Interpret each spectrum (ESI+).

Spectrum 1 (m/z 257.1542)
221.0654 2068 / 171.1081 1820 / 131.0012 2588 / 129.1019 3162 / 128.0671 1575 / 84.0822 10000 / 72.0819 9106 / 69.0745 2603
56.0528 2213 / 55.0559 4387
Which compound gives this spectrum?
Low-mass fragments fit 84.0822 C5H10N+, 72.0819 C4H10N+. Commonly read as 84.0822 (lysine or pipecolate immonium), though other structures fit. RT 196 s.

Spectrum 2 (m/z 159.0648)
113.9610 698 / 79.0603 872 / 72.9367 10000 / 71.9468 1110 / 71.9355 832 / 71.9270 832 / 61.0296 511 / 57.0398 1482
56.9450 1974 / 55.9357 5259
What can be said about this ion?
Best ion formula, uncertain: C7H11O4+. This spectrum alone may not be enough to confirm it. Much of the strong signal is not assigned to this ion. RT 186 s.

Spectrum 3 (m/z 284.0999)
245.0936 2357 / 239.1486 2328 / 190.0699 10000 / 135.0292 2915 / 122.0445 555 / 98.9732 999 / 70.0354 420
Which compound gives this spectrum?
Ion formula C13H15N3NaO3+; adduct and structure open. Another ion of the same compound would help confirm this. RT 186 s.

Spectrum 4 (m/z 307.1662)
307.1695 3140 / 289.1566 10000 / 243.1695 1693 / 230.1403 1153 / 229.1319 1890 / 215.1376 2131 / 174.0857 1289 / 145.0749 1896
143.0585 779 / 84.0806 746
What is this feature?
Losses from the precursor: H2O to 289.1566. Low-mass fragments fit 84.0806 C5H10N+. Formula candidates: C16H23N2O4+, score 0.49. RT 187 s.

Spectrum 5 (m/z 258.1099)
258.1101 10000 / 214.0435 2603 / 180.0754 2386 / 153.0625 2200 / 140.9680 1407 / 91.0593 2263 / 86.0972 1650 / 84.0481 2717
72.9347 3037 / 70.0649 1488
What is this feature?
Ion formula C13H17NNaO3+; adduct and structure open. Another ion of the same compound would help confirm this. RT 186 s.

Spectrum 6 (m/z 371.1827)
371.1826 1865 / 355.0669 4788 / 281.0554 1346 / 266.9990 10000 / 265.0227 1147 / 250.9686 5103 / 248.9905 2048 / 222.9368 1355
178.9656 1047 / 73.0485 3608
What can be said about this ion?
Likely siloxane background ion. Confidence 0.95. RT 191 s.

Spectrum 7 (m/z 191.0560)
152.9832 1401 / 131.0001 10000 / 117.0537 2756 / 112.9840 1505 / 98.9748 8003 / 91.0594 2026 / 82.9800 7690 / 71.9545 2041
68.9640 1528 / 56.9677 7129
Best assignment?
Low-mass fragments fit 117.0537 C5H9O3+. RT 185 s.

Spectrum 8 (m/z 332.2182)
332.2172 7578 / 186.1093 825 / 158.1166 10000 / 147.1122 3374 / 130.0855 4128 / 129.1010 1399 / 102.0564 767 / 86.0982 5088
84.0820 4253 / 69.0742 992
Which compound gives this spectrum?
Ion formula C15H30N3O5+; adduct and structure open. This scan alone may not settle the call. RT 196 s.

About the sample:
Source given for the study: vinegar
MS platform: Agilent 5977B,  TripleTOF5600
This injection: material: commercial vinegar
Study: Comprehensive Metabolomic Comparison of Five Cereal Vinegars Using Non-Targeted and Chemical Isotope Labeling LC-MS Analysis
